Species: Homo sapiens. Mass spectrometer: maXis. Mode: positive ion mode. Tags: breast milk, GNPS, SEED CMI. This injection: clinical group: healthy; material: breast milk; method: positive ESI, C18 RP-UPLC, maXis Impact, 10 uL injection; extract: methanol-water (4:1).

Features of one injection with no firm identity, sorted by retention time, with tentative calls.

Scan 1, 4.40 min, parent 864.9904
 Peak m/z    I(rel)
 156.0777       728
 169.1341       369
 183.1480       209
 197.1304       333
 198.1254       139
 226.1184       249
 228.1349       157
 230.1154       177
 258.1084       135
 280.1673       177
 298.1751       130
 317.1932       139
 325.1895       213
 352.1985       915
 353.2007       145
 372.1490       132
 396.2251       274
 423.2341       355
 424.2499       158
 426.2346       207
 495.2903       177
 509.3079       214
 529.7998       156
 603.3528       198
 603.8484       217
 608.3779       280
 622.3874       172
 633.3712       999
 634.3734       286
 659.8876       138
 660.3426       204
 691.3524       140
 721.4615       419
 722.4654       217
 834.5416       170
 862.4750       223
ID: Low-mass fragments fit 169.1341 C9H17N2O+.

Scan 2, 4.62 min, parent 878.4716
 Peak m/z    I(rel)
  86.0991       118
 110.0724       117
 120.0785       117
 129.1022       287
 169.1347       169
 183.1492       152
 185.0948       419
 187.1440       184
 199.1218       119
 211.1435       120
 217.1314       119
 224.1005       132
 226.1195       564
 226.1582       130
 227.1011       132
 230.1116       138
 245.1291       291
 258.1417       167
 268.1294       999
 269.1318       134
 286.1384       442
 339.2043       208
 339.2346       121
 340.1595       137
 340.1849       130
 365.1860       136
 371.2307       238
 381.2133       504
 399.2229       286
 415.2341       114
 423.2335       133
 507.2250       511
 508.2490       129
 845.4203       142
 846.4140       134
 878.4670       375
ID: Low-mass fragments fit 129.1022 C6H13N2O+.

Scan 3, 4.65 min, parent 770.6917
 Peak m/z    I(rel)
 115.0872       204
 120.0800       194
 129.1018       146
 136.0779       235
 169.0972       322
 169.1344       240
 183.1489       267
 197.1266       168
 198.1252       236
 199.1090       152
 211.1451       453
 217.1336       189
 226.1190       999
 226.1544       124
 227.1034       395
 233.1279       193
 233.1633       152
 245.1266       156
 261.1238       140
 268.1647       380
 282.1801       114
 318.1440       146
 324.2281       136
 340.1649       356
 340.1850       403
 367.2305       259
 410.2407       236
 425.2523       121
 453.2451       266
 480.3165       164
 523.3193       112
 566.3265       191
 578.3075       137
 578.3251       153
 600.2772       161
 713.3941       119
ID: Low-mass fragments fit 169.1344 C9H17N2O+, 169.0972 C8H13N2O2+, 120.0800 C8H10N+, 115.0872 C5H11N2O+.

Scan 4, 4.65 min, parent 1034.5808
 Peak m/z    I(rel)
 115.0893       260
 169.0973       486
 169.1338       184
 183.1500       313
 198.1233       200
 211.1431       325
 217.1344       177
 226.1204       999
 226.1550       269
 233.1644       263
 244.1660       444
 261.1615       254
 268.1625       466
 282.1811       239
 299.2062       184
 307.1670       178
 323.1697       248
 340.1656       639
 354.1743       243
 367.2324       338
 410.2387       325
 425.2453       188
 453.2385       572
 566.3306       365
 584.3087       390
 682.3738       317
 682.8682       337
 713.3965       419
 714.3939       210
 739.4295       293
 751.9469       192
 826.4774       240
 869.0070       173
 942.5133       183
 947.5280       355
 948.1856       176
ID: Low-mass fragments fit 169.1338 C9H17N2O+, 169.0973 C8H13N2O2+.

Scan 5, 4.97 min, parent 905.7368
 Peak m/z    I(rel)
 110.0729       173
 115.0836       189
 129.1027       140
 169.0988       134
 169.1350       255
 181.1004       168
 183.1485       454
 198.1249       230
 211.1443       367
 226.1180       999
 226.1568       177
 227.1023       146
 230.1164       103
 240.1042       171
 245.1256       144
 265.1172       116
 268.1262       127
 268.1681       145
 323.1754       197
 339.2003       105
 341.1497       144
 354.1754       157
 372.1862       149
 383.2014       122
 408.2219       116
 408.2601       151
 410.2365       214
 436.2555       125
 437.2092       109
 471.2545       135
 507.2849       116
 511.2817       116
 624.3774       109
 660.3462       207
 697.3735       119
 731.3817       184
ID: Low-mass fragments fit 129.1027 C6H13N2O+.

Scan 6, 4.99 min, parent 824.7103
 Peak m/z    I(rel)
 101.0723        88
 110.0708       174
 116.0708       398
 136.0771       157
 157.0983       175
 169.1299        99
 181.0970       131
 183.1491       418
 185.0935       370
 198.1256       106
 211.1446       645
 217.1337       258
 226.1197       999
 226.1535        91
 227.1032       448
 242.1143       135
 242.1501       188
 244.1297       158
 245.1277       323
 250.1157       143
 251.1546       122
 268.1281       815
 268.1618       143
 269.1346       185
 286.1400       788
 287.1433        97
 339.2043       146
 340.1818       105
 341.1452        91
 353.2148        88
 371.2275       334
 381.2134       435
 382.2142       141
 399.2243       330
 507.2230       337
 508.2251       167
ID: Low-mass fragments fit 116.0708 C5H10NO2+, 110.0708 C5H8N3+.

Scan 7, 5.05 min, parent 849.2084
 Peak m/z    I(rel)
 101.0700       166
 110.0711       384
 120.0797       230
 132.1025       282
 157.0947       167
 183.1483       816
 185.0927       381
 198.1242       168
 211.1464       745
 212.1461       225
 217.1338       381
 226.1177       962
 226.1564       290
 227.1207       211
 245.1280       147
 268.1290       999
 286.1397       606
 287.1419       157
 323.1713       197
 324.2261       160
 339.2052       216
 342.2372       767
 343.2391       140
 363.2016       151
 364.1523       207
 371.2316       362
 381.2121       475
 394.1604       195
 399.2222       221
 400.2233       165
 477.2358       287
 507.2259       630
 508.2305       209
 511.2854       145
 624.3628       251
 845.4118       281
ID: Low-mass fragments fit 132.1025 C6H14NO2+, 110.0711 C5H8N3+.

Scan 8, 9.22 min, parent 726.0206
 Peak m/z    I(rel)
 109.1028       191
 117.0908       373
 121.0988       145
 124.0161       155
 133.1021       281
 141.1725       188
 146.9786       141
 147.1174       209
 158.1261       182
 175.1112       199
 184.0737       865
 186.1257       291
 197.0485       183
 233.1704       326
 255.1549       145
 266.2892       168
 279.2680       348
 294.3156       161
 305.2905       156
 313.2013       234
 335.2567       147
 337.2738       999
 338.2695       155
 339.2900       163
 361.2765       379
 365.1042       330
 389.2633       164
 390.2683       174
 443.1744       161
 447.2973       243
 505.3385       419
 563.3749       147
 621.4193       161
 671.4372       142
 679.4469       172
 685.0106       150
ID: Low-mass fragments fit 147.1174 C11H15+.
